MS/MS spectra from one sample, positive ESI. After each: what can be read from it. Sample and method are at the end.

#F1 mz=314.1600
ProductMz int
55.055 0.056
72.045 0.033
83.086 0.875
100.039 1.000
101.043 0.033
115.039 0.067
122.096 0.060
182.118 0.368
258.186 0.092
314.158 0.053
Neutral losses: C5H8O4 to 182.118. Ranked ion formulas (unconfirmed): C15H24NO6+, score 0.88. Assuming C15H24NO6+: fragments: 182.118 C10H16NO2+, 122.096 C8H12N+, 115.039 C5H7O3+, 100.039 C4H6NO2+, 83.086 C6H11+, 55.055 C4H7+. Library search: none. Retention 4.1 min.

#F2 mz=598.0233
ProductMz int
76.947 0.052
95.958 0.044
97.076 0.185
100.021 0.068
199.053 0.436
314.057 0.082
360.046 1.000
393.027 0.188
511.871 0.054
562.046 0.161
Neutral losses: HCl to 562.046. By mass alone: 97.076 C5H9N2+. Formula: undetermined. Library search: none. Retention 4.2 min.

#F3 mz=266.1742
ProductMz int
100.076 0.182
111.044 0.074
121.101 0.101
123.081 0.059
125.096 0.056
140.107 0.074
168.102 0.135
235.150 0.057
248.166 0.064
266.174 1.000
By mass alone: 140.107 C8H14NO+, 125.096 C8H13O+, 123.081 C8H11O+, 121.101 C9H13+, 111.044 C6H7O2+, 100.076 C5H10NO+. Formula: undetermined. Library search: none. Retention 4.4 min.

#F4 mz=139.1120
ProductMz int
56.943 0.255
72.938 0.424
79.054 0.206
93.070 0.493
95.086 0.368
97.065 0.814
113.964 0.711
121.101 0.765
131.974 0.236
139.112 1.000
Tentative composition C9H15O+. The call may need more than this one scan. Estimated probability 0.80. Retention 4.4 min.
Peak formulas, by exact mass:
- 79.054: C6H7+ (C3H8O lost)
- 93.070: C7H9+ (C2H6O lost)
- 95.086: C7H11+ (C2H4O lost)
- 97.065: C6H9O+ (C3H6 lost)
- 121.101: C9H13+ (H2O lost)
- 139.112: C9H15O+ precursor

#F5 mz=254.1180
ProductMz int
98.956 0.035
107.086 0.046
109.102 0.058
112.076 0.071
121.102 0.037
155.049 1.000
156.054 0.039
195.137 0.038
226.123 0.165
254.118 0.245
Ion C16H16NO2+, likely [M+H]+ of C16H15NO2; structure open. Estimated probability 0.74. Retention 4.5 min.
Peak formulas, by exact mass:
- 107.086: C8H11+
- 112.076: C6H10NO+
- 155.049: C11H7O+ (C5H9NO lost)
- 226.123: C15H16NO+ (CO lost)
- 254.118: C16H16NO2+ precursor

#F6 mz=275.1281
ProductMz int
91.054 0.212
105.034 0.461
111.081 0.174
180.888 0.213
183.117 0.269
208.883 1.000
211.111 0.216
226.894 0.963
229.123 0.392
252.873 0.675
Ion formula C16H19O4+; adduct and structure open. Much of the strong signal is not assigned to this ion. Retention 4.6 min.

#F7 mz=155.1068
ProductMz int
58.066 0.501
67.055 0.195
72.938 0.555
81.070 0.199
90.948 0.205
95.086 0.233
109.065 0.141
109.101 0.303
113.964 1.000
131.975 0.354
Ion C9H15O2+, likely [M+H]+ of C9H14O2; structure open. Much of the strong signal is not assigned to this ion. Retention 4.6 min.

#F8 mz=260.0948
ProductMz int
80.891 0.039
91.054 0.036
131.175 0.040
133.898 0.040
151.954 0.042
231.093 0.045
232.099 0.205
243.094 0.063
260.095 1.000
Neutral losses: CO to 232.099. By mass alone: 91.054 C7H7+. Commonly read as 91.054 (benzyl or tropylium), though other structures fit. Formula: undetermined. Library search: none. Retention 4.6 min.

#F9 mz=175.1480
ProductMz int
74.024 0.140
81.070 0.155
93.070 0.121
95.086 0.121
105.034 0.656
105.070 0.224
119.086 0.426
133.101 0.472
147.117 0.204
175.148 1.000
Ion formula C13H19+; adduct and structure open. May be an in-source fragment. Estimated probability 0.93. Retention 4.7 min.
Peak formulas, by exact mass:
- 81.070: C6H9+ (C7H10 lost)
- 93.070: C7H9+ (C6H10 lost)
- 95.086: C7H11+ (C6H8 lost)
- 105.070: C8H9+ (C5H10 lost)
- 119.086: C9H11+ (C4H8 lost)
- 133.101: C10H13+ (C3H6 lost)
- 147.117: C11H15+ (C2H4 lost)
- 175.148: C13H19+ precursor

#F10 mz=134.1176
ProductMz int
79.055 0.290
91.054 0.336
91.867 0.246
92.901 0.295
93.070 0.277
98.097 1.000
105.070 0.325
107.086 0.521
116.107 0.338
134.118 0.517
Likely Diisopropanolamine, CC(O)CNCC(C)O (C6H15NO2, [M+H]+). Retention 4.8 min.

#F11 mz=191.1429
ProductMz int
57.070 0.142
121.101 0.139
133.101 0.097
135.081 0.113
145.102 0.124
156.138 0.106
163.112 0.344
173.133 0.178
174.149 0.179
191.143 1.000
Ion formula C13H19O+; adduct and structure open. This scan alone may not settle the call. Estimated probability 0.96. Retention 4.8 min.
Peak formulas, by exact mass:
- 57.070: C4H9+
- 121.101: C9H13+ (C4H6O lost)
- 133.101: C10H13+ (C3H6O lost)
- 135.081: C9H11O+ (C4H8 lost)
- 145.102: C11H13+ (C2H6O lost)
- 163.112: C11H15O+ (C2H4 lost)
- 173.133: C13H17+ (H2O lost)
- 191.143: C13H19O+ precursor

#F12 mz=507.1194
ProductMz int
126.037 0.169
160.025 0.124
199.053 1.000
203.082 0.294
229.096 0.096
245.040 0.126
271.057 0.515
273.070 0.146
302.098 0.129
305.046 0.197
Ion C22H27N4O4S3+, likely [M+H]+ of C22H26N4O4S3; structure open. Estimated probability 0.77. Retention 4.9 min.
Peak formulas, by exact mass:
- 126.037: C6H8NS+
- 160.025: C6H10NS2+
- 203.082: C11H11N2O2+
- 229.096: C5H17N4O4S+
- 302.098: C17H18O3S+•

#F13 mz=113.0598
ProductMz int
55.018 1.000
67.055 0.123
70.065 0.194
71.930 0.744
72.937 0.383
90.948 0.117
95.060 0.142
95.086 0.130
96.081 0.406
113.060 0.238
Neutral losses: CH2O2 to 67.055. By mass alone: 67.055 C5H7+, 55.018 C3H3O+. Formula: undetermined. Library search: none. Retention 5.3 min.

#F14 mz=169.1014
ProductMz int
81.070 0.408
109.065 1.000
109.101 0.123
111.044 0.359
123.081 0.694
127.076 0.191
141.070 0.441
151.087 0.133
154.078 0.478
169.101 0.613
Ion formula C13H13+; adduct and structure open. May be an in-source fragment. Retention 5.4 min.

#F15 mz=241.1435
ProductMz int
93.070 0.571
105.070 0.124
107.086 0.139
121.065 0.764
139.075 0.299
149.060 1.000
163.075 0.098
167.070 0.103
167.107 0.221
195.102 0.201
Tentative composition C13H21O4+. Estimated probability 0.84. Retention 5.5 min.
Peak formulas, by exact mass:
- 93.070: C7H9+
- 105.070: C8H9+
- 107.086: C8H11+
- 121.065: C8H9O+
- 139.075: C8H11O2+
- 163.075: C10H11O2+ (C3H10O2 lost)
- 167.070: C9H11O3+ (C4H10O lost)
- 167.107: C10H15O2+ (C3H6O2 lost)
- 195.102: C11H15O3+ (C2H6O lost)

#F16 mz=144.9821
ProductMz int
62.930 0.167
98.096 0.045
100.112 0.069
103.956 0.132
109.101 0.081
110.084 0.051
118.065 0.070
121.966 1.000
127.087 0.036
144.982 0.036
Reads as inorganic or metal-containing ion. Estimated probability 0.80. Retention 5.7 min.

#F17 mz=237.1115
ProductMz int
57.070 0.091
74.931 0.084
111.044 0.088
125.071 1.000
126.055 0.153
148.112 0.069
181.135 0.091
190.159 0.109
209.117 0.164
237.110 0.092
Neutral losses: CO to 209.117. By mass alone: 111.044 C6H7O2+, 57.070 C4H9+. Ranked ion formulas (unconfirmed): C8H18ClN4O2+, score 0.24. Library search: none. Retention 6.0 min.

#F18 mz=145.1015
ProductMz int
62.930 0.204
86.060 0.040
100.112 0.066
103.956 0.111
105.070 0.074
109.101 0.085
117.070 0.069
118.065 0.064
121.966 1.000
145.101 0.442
Tentative composition C11H13+. The call may need more than this one scan. Much of the strong signal is not assigned to this ion. Retention 6.0 min.

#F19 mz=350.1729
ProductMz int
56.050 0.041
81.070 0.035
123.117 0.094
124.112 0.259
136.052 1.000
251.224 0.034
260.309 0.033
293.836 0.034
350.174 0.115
By mass alone: 124.112 C8H14N+, 123.117 C9H15+. Ranked ion formulas (unconfirmed): C15H29NO6P+, score 0.20; C20H25NNaO3+, score 0.08. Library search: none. Retention 6.3 min.

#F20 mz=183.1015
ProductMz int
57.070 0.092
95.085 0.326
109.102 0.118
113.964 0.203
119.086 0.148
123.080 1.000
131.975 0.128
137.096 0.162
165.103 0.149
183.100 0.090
Ion C10H15O3+, likely [M+H]+ of C10H14O3; structure open. Estimated probability 0.77. Retention 6.6 min.
Peak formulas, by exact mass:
- 57.070: C4H9+
- 95.085: C7H11+ (C3H4O3 lost)
- 109.102: C8H13+ (C2H2O3 lost)
- 119.086: C9H11+ (CH2O2 + H2O lost)
- 123.080: C8H11O+ (C2H4O2 lost)
- 137.096: C9H13O+ (CH2O2 lost)
- 183.100: C10H15O3+ precursor

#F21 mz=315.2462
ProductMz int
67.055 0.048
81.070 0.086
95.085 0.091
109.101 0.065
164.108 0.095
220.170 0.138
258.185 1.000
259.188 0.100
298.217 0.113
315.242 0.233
By mass alone: 109.101 C8H13+, 95.085 C7H11+, 81.070 C6H9+. Formula: undetermined. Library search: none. Retention 7.1 min.

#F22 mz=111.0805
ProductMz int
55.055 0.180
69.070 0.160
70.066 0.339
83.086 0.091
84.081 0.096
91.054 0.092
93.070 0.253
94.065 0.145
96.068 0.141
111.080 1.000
Neutral losses: H2O to 93.070, CO to 83.086, C2H2O to 69.070. By mass alone: 93.070 C7H9+, 83.086 C6H11+, 70.066 C4H8N+, 69.070 C5H9+, 55.055 C4H7+. Commonly read as 70.066 (proline immonium), though other structures fit. Formula: undetermined. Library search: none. Retention 7.2 min.

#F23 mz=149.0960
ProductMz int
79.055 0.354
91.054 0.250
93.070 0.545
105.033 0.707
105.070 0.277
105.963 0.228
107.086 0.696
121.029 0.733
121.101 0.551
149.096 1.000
Ion formula C10H13O+; adduct and structure open. Estimated probability 1.00. Retention 7.4 min.
Peak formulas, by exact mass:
- 79.055: C6H7+ (C4H6O lost)
- 91.054: C7H7+ (C3H6O lost)
- 93.070: C7H9+ (C3H4O lost)
- 105.033: C7H5O+ (C3H8 lost)
- 105.070: C8H9+ (C2H4O lost)
- 107.086: C8H11+ (C2H2O lost)
- 121.101: C9H13+ (CO lost)
- 149.096: C10H13O+ precursor
Candidates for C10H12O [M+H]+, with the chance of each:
- Mesitaldehyde, Cc1cc(C)c(C=O)c(C)c1: 10%
- Cuminaldehyde, CC(C)c1ccc(C=O)cc1: 3%
- 2,4,5-trimethylbenzaldehyde, Cc1cc(C)c(C=O)cc1C: 3%
- something else: 84%

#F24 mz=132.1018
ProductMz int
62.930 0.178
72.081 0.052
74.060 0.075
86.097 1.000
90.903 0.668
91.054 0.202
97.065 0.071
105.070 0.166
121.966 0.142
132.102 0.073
Ion C6H14NO2+, likely [M+H]+ of C6H13NO2; structure open. Much of the strong signal is not assigned to this ion. Retention 7.5 min.

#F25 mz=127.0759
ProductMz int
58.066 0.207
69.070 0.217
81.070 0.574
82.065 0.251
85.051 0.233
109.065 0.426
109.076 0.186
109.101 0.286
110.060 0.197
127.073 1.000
Neutral losses: H2O to 109.065, CH2O2 to 81.070. By mass alone: 109.065 C7H9O+, 82.065 C5H8N+, 81.070 C6H9+, 69.070 C5H9+. Formula: undetermined. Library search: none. Retention 8.1 min.

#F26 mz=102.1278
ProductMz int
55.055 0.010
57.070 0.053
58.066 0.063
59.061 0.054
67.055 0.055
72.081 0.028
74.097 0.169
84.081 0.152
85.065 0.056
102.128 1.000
[M+H]+ of C6H15N; best candidate, uncertain: Triethylamine, CCN(CC)CC. Retention 9.0 min.

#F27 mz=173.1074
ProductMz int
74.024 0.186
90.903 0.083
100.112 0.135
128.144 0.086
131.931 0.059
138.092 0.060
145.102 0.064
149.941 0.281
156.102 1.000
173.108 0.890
Formula: undetermined. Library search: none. Retention 9.0 min.

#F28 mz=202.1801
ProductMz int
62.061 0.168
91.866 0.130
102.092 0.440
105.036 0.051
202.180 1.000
Likely 4-Hydroxy-1-(2-hydroxyethyl)-2,2,6,6-tetramethylpiperidine, CC1(C)CC(O)CC(C)(C)N1CCO (C11H23NO2, [M+H]+). Estimated probability 0.80. Retention 10.7 min.
Peak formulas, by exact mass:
- 62.061: C2H8NO+
- 102.092: C5H12NO+
- 202.180: C11H24NO2+ precursor
Candidates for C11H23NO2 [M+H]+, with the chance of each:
- 4-Hydroxy-1-(2-hydroxyethyl)-2,2,6,6-tetramethylpiperidine, CC1(C)CC(O)CC(C)(C)N1CCO: 80%
- something else: 20%

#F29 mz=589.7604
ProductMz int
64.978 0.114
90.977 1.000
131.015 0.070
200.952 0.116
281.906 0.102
Reads as inorganic or metal-containing ion. Estimated probability 0.65. Retention 11.8 min.

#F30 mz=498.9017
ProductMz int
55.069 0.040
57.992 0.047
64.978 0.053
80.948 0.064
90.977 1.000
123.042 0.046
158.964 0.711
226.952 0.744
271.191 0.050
Probably not a sample metabolite as such: salt cluster ion, C7H3O10F6Na6+. Estimated probability 0.96. Retention 11.8 min.

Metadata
Sample origin: Pseudomonas psychrophila
Instrument: Q Exactive
Study design: Extracts of Pseudomonas psychrophila isolates from cheese were profiled by untargeted LC-MS/MS. Some cultures were grown with added iron (3 mM Fe), alongside blanks and standard mixes.
Preparation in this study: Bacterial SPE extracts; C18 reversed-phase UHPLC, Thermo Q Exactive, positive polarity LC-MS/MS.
Dose: 3 mM
Method: C18 RP, positive, Q Exactive
Treatment: 3 mM iron added
Data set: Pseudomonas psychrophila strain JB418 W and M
Keywords: bacteria, cheese culture
MassIVE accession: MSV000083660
